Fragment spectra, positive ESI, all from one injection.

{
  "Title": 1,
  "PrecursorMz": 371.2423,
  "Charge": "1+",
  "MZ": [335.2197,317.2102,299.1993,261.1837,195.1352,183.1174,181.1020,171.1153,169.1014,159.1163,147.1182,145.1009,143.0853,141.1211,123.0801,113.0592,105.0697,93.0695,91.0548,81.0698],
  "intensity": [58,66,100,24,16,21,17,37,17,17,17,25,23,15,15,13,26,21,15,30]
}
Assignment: Ion formula C20H35O6+; adduct and structure open. Retention time: 7.9 min. Collision energy 32.
Peak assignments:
81.0698 C6H9+
91.0548 C7H7+
93.0695 C7H9+
105.0697 C8H9+
113.0592 C6H9O2+
123.0801 C8H11O+
143.0853 C11H11+
145.1009 C11H13+
159.1163 C12H15+
169.1014 C13H13+
181.1020 C14H13+
183.1174 C14H15+
317.2102 C20H29O3+ loss of 3 H2O

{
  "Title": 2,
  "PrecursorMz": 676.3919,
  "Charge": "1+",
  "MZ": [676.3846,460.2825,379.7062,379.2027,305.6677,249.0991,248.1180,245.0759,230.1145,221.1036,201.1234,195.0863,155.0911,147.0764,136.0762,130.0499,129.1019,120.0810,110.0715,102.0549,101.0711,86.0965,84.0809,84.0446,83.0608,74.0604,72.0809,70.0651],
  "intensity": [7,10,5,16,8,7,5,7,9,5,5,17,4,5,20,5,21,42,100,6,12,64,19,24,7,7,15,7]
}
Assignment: Low-mass fragments fit 136.0762 C8H10NO+, 130.0499 C5H8NO3+, 120.0810 C8H10N+, 110.0715 C5H8N3+, 102.0549 C4H8NO2+, 101.0711 C4H9N2O+, 86.0965 C5H12N+, 84.0809 C5H10N+, 84.0446 C4H6NO+, 83.0608 C4H7N2+, 74.0604 C3H8NO+, 72.0809 C4H10N+, 70.0651 C4H8N+. Commonly read as 136.0762 (tyrosine immonium), 120.0810 (phenylalanine immonium), 110.0715 (histidine immonium), though other structures fit. Candidate ion formulas, none certain: C34H54N5O9+ (97% of fragment height). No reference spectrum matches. The spectrum may be mixed. Retention time: 7.9 min. Collision energy 32.

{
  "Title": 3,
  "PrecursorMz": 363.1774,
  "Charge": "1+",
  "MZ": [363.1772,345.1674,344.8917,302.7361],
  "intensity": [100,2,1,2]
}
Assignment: Best ion formula, uncertain: C18H28NaO6+. Retention time: 7.7 min. Collision energy 32.

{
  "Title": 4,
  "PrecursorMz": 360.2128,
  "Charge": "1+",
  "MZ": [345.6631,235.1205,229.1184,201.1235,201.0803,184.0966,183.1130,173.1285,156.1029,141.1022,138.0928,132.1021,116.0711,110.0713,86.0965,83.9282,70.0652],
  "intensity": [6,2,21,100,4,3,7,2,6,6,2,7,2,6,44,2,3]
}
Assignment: [M+H]+ of C16H29N3O6; a weak lead is Asp-Leu-Ile, CCC(C)C(NC(=O)C(CC(C)C)NC(=O)C(N)CC(=O)O)C(=O)O or something close to it. Class: Polypeptides. Retention time: 7.8 min. Collision energy 32.
Peak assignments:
86.0965 C5H12N+
110.0713 C5H8N3+
132.1021 C6H14NO2+
141.1022 C7H13N2O+
156.1029 C8H14NO2+
183.1130 C9H15N2O2+
201.1235 C9H17N2O3+
229.1184 C10H17N2O4+
Candidates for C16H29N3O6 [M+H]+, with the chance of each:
Asp-Ile-Ile, CCC(C)C(NC(=O)C(NC(=O)C(N)CC(=O)O)C(C)CC)C(=O)O 11%
Asp-Leu-Ile, CCC(C)C(NC(=O)C(CC(C)C)NC(=O)C(N)CC(=O)O)C(=O)O 8%
Asp-Leu-Leu, CC(C)CC(NC(=O)C(CC(C)C)NC(=O)C(N)CC(=O)O)C(=O)O 7%
Asp-Ile-Leu, CCC(C)C(NC(=O)C(N)CC(=O)O)C(=O)NC(CC(C)C)C(=O)O 7%
other 67%

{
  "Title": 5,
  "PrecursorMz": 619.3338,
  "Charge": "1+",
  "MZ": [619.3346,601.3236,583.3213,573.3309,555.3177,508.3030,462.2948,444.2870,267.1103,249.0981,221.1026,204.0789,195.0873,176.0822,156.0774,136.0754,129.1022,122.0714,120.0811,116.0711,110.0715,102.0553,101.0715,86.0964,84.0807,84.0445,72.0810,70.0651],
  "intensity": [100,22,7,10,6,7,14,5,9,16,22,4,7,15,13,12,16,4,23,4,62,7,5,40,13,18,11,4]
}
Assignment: Precursor loses H2O to 601.3236. Candidate ion formulas, none certain: C31H47N4O9+ (97% of fragment height). The first would be C31H46N4O9 as [M+H]+. If C31H47N4O9+: fragment formulas: 601.3236 C31H45N4O8+, 573.3309 C30H45N4O7+, 555.3177 C30H43N4O6+, 508.3030 C26H42N3O7+, 444.2870 C25H38N3O4+, 176.0822 C9H10N3O+, 156.0774 C6H10N3O2+, 136.0754 C8H10NO+, 129.1022 C6H13N2O+, 122.0714 C6H8N3+, 120.0811 C8H10N+, 116.0711 C5H10NO2+, 110.0715 C5H8N3+, 102.0553 C4H8NO2+, 101.0715 C4H9N2O+, 86.0964 C5H12N+, 84.0807 C5H10N+, 84.0445 C4H6NO+, 72.0810 C4H10N+, 70.0651 C4H8N+. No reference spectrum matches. Retention time: 7.9 min. Collision energy 32.

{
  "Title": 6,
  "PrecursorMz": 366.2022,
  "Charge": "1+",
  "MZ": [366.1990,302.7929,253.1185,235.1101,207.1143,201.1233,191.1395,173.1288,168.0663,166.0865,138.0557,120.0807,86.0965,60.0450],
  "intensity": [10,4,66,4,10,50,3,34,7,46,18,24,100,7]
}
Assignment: [M+H]+ of C18H27N3O5; a weak lead is Leu-Ser-Phe, CC(C)CC(N)C(=O)NC(CO)C(=O)NC(Cc1ccccc1)C(=O)O or something close to it. Class: Polypeptides. Retention time: 7.8 min. Collision energy 32.
Peak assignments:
60.0450 C2H6NO+
86.0965 C5H12N+
120.0807 C8H10N+
138.0557 C7H8NO2+
166.0865 C9H12NO2+
168.0663 C8H10NO3+
173.1288 C8H17N2O2+
201.1233 C9H17N2O3+
253.1185 C12H17N2O4+
366.1990 precursor
Candidates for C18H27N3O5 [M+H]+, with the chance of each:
Leu-Ser-Phe, CC(C)CC(N)C(=O)NC(CO)C(=O)NC(Cc1ccccc1)C(=O)O 32%
Ile-Ser-Phe, CCC(C)C(N)C(=O)NC(CO)C(=O)NC(Cc1ccccc1)C(=O)O 10%
other 58%

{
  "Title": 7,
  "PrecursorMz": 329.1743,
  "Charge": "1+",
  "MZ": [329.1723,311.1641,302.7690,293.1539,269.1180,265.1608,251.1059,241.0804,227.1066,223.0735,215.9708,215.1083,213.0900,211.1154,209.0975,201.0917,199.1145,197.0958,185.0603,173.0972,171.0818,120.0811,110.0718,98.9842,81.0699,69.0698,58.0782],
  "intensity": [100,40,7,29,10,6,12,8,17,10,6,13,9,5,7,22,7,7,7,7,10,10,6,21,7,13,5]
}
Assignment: Precursor loses H2O to 311.1641, 2 H2O to 293.1539. Low-mass fragments fit 120.0811 C8H10N+, 81.0699 C6H9+, 69.0698 C5H9+. Commonly read as 120.0811 (phenylalanine immonium), though other structures fit. No confident formula. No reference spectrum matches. Retention time: 7.9 min. Collision energy 32.

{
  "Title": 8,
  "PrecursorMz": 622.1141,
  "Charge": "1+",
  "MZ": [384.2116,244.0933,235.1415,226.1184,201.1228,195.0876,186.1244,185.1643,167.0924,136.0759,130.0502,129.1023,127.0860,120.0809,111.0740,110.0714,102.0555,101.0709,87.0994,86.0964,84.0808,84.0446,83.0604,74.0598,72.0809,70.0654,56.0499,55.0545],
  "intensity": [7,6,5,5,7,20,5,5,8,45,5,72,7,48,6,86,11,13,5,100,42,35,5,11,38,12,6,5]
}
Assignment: Low-mass fragments fit 136.0759 C8H10NO+, 130.0502 C5H8NO3+, 129.1023 C6H13N2O+, 120.0809 C8H10N+, 110.0714 C5H8N3+, 102.0555 C4H8NO2+, 101.0709 C4H9N2O+, 86.0964 C5H12N+, 84.0808 C5H10N+, 84.0446 C4H6NO+, 83.0604 C4H7N2+, 74.0598 C3H8NO+, 72.0809 C4H10N+, 70.0654 C4H8N+, 56.0499 C3H6N+, 55.0545 C4H7+. Commonly read as 136.0759 (tyrosine immonium), 120.0809 (phenylalanine immonium), 110.0714 (histidine immonium), though other structures fit. No confident formula. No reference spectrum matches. The spectrum may be mixed. Retention time: 7.9 min. Collision energy 32.

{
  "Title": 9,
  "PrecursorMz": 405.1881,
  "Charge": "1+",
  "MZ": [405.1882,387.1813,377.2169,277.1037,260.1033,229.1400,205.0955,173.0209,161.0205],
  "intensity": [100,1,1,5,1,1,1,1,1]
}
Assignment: Best ion formula, uncertain: C20H30NaO7+. A better scan would help confirm this. Retention time: 7.9 min. Collision energy 32.

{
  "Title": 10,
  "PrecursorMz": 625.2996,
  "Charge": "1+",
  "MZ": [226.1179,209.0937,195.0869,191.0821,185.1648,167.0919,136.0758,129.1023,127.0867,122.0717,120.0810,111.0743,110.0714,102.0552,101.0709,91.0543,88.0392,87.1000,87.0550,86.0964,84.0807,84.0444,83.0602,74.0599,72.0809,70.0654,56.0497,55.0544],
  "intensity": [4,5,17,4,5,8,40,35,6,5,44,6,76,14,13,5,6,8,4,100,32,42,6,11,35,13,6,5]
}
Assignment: Low-mass fragments fit 167.0919 C6H15O5+, 136.0758 C8H10NO+, 129.1023 C6H13N2O+, 127.0867 C6H11N2O+, 120.0810 C8H10N+, 110.0714 C5H8N3+, 102.0552 C4H8NO2+, 101.0709 C4H9N2O+, 88.0392 C3H6NO2+, 86.0964 C5H12N+, 84.0807 C5H10N+, 84.0444 C4H6NO+, 83.0602 C4H7N2+, 74.0599 C3H8NO+, 72.0809 C4H10N+, 70.0654 C4H8N+, 56.0497 C3H6N+. Commonly read as 136.0758 (tyrosine immonium), 120.0810 (phenylalanine immonium), 110.0714 (histidine immonium), though other structures fit. No confident formula. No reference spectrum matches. The spectrum may be mixed. Retention time: 7.9 min. Collision energy 32.

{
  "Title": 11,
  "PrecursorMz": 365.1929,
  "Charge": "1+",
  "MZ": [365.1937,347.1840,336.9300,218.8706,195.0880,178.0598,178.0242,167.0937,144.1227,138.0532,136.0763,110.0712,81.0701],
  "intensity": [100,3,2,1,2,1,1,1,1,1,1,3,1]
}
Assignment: Candidate ion formulas, none certain: C16H25N6O4+ (77% of fragment height). The first would be C16H24N6O4 as [M+H]+. If C16H25N6O4+: fragment formulas: 347.1840 C16H23N6O3+, 195.0880 C8H11N4O2+, 178.0242 C7H4N3O3+, 167.0937 C7H11N4O+, 136.0763 C8H10NO+, 110.0712 C5H8N3+, 81.0701 C6H9+. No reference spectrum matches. Retention time: 7.9 min. Collision energy 32.

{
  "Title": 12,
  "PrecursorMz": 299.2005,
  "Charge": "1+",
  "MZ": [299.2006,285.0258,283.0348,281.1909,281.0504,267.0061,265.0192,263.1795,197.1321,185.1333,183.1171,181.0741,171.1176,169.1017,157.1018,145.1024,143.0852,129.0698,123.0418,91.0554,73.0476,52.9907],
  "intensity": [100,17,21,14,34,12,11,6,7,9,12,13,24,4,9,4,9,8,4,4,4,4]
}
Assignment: Ion formula C20H27O2+; adduct and structure open. The spectrum may be mixed. Retention time: 7.9 min. Collision energy 32.

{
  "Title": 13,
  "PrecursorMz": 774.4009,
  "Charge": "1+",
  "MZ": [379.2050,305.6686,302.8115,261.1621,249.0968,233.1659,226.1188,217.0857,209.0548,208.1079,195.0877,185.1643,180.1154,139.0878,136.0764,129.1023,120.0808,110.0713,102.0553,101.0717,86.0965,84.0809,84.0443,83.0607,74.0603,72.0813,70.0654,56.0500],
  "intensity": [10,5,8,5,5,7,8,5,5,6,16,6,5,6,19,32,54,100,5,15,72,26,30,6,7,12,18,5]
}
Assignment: Low-mass fragments fit 136.0764 C8H10NO+, 129.1023 C6H13N2O+, 120.0808 C8H10N+, 110.0713 C5H8N3+, 86.0965 C5H12N+, 84.0809 C5H10N+, 84.0443 C4H6NO+, 83.0607 C4H7N2+, 74.0603 C3H8NO+, 72.0813 C4H10N+, 70.0654 C4H8N+, 56.0500 C3H6N+. Commonly read as 136.0764 (tyrosine immonium), 120.0808 (phenylalanine immonium), 110.0713 (histidine immonium), though other structures fit. No confident formula. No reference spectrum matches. The spectrum may be mixed. Retention time: 7.8 min. Collision energy 32.

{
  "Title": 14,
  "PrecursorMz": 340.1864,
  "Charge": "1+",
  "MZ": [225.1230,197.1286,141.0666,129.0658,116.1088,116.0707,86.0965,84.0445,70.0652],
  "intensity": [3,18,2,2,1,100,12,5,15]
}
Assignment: [M+H]+ of C16H25N3O5; a weak lead is CCC(C)C(NC(=O)C1CCC(=O)N1)C(=O)N1CCCC1C(=O)O or something close to it. Retention time: 7.9 min. Collision energy 32.
Peak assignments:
70.0652 C4H8N+
84.0445 C4H6NO+
86.0965 C5H12N+
116.0707 C5H10NO2+
197.1286 C10H17N2O2+
Candidates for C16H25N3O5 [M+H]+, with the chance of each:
CCC(C)C(NC(=O)C1CCC(=O)N1)C(=O)N1CCCC1C(=O)O 60%
CC(C)CC(NC(=O)C1CCC(=O)N1)C(=O)N1CCCC1C(=O)O 11%
other 29%

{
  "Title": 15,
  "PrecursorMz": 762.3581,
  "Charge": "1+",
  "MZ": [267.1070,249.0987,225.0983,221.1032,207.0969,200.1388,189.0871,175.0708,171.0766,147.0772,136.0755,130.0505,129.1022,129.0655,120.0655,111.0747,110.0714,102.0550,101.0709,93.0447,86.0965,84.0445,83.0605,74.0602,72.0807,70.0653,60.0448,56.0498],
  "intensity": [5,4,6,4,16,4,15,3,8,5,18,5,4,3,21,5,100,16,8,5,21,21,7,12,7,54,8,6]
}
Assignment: Low-mass fragments fit 171.0766 C7H11N2O3+, 136.0755 C8H10NO+, 130.0505 C5H8NO3+, 120.0655 C4H10NO3+, 110.0714 C5H8N3+, 102.0550 C4H8NO2+, 101.0709 C4H9N2O+, 93.0447 C5H5N2+, 86.0965 C5H12N+, 84.0445 C4H6NO+, 83.0605 C4H7N2+, 74.0602 C3H8NO+, 72.0807 C4H10N+, 70.0653 C4H8N+, 60.0448 C2H6NO+, 56.0498 C3H6N+. Commonly read as 136.0755 (tyrosine immonium), 110.0714 (histidine immonium), 86.0965 (leucine or isoleucine immonium), though other structures fit. No confident formula. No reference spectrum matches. The spectrum may be mixed. Retention time: 7.8 min. Collision energy 32.

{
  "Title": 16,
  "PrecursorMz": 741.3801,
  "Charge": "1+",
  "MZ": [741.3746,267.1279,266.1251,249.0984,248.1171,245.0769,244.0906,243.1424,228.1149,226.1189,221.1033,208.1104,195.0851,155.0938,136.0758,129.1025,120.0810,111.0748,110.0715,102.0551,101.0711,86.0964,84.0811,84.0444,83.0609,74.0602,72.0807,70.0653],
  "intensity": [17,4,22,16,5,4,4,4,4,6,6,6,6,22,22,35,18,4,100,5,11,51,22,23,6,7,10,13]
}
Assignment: Low-mass fragments fit 136.0758 C8H10NO+, 129.1025 C6H13N2O+, 120.0810 C8H10N+, 110.0715 C5H8N3+, 102.0551 C4H8NO2+, 101.0711 C4H9N2O+, 86.0964 C5H12N+, 84.0811 C5H10N+, 84.0444 C4H6NO+, 83.0609 C4H7N2+, 74.0602 C3H8NO+, 72.0807 C4H10N+, 70.0653 C4H8N+. Commonly read as 136.0758 (tyrosine immonium), 120.0810 (phenylalanine immonium), 110.0715 (histidine immonium), though other structures fit. No confident formula. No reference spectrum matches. The spectrum may be mixed. Retention time: 7.8 min. Collision energy 32.

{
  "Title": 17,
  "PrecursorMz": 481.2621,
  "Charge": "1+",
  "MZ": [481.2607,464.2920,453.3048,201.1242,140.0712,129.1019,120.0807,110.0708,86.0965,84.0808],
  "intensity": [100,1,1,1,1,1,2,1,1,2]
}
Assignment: Low-mass fragments fit 140.0712 C7H10NO2+, 120.0807 C8H10N+, 110.0708 C5H8N3+, 86.0965 C5H12N+, 84.0808 C5H10N+. Commonly read as 120.0807 (phenylalanine immonium), 110.0708 (histidine immonium), 86.0965 (leucine or isoleucine immonium), though other structures fit. Candidate ion formulas, none certain: C18H37N6O9+ (83% of fragment height). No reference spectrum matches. Retention time: 7.8 min. Collision energy 32.

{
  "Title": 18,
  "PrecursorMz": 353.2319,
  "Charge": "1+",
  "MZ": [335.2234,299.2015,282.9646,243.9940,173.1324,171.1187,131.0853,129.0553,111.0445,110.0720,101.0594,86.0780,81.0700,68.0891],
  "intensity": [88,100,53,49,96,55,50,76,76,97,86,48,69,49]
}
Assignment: Likely formula C20H32O5 ([M+H]+, ion C20H33O5+). Retention time: 7.9 min. Collision energy 32.
Peak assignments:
81.0700 C6H9+
101.0594 C5H9O2+
111.0445 C6H7O2+
129.0553 C6H9O3+
131.0853 C10H11+
173.1324 C13H17+
299.2015 C20H27O2+ loss of 3 H2O
Candidates, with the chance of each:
PGI2, CCCCCC(O)C=CC1C(O)CC2OC(=CCCCC(=O)O)CC21 as [M+H]+ 33%
6-keto-PGF1a, CCCCCC(O)C=CC1C(O)CC(O)C1CC(=O)CCCCC(=O)O as [M+H-H2O]+ 11%
Prostaglandin H2, CCCCCC(O)C=CC1C2CC(OO2)C1CC=CCCCC(=O)O as [M+H]+ 8%
other 48%

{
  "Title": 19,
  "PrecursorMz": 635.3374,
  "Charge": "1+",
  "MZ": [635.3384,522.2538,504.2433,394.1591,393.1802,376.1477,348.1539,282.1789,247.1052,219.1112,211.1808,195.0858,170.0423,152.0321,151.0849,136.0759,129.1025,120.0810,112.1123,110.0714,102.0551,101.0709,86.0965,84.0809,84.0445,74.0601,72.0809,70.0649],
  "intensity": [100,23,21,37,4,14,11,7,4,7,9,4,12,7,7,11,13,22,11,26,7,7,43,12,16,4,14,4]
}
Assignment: Likely formula C28H48N6O9 ([M+Na]+, ion C28H48N6NaO9+). This ion alone may not settle the call. Retention time: 7.7 min. Collision energy 32.
Peak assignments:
70.0649 C4H8N+
72.0809 C4H10N+
74.0601 C3H8NO+
84.0445 C4H6NO+
84.0809 C5H10N+
86.0965 C5H12N+
101.0709 C4H9N2O+
102.0551 C4H8NO2+
110.0714 C5H8N3+
112.1123 C7H14N+
120.0810 C8H10N+
129.1025 C6H13N2O+
136.0759 C8H10NO+
151.0849 C6H12N2NaO+
152.0321 C5H7NNaO3+
170.0423 C5H9NNaO4+
211.1808 C12H23N2O+
219.1112 C10H16N2NaO2+
247.1052 C11H16N2NaO3+
282.1789 C12H25N3NaO3+
348.1539 C15H23N3NaO5+
394.1591 C16H25N3NaO7+
504.2433 C22H35N5NaO7+
522.2538 C22H37N5NaO8+
635.3384 precursor

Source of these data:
Sample origin: Homo sapiens
Instrument: Thermo Q Exactive HF-X Orbitrap
This injection: material: seminal plasma; birth outcome: Live birth; clinical group: low semen quality; chromatography: Reversed phase; Acquity UPLC HSS T3 C18 (100 x 2.1mm, 1.8um); seminal quality: LSQ
Project: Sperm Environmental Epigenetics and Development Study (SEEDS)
